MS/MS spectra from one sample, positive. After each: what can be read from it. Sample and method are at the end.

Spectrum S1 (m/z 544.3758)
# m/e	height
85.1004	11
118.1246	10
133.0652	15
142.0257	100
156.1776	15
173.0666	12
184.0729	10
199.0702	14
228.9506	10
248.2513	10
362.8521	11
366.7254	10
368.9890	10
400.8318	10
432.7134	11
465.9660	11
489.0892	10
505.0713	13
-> Ion formula probably C29H55NO6P+. Retention time: 373 s.
Peak assignments: 85.1004 = C6H13+ | 133.0652 = C9H9O+ | 142.0257 = C2H9NO4P+ | 184.0729 = C5H15NO4P+

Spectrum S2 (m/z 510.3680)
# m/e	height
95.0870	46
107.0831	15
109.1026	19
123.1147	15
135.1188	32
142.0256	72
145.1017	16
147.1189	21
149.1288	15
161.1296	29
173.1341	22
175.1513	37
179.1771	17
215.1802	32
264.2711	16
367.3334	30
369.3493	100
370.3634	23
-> Mass differences fit C2H8NO4P to 369.3493. Low-mass fragments fit 149.1288 C6H17N2O2+, 145.1017 C11H13+. No confident formula. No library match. Retention time: 374 s.

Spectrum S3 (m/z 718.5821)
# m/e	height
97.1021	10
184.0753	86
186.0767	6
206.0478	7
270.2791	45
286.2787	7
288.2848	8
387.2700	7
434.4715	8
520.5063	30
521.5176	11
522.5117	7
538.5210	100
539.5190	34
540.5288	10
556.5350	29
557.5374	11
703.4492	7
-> Mass differences fit C6H12O6 to 538.5210. Low-mass fragments fit 97.1021 C7H13+. No confident formula. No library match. Retention time: 383 s.

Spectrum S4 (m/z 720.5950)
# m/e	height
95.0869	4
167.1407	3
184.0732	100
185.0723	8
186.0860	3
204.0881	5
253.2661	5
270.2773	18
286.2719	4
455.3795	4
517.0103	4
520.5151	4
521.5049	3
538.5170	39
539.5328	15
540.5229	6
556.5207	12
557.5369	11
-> A weak lead: PC O-32:0, C40H82NO7P, [M+H]+. This scan alone may not settle the call. Retention time: 395 s.
Peak assignments: 184.0732 = C5H15NO4P+

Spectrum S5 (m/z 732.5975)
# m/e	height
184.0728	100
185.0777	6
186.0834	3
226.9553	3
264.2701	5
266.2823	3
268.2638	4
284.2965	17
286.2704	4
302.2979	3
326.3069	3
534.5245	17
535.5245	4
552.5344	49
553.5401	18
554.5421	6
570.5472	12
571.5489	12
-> Mass differences fit C6H10O5 to 570.5472, C6H12O6 to 552.5344. No confident formula. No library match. Retention time: 418 s.

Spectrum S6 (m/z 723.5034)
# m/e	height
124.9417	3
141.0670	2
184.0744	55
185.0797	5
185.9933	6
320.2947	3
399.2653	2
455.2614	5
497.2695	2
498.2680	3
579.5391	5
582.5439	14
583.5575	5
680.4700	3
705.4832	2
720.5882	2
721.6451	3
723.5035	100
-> Ion formula probably C38H73N2NaO7P+. This ion alone may not settle the call. Retention time: 421 s.
Peak assignments: 185.9933 = C4H6NNaO4P+ | 582.5439 = C36H72NO4+ | 583.5575 = C37H72N2NaO+ | 723.5035 = C38H73N2NaO7P+ precursor

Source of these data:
Species: Bacteroides fragilis
Acquired on: maXis
Preparation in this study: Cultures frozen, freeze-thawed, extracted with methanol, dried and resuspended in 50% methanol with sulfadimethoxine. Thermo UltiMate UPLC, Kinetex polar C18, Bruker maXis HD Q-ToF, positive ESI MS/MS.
Material: bacterial culture
Time: 72 h anaerobic incubation
Method: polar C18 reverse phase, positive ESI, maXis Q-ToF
Medium: fecal culture medium with bile salts
Extract: methanol
Strain: Bacteroides fragilis CL07T00C01
Title: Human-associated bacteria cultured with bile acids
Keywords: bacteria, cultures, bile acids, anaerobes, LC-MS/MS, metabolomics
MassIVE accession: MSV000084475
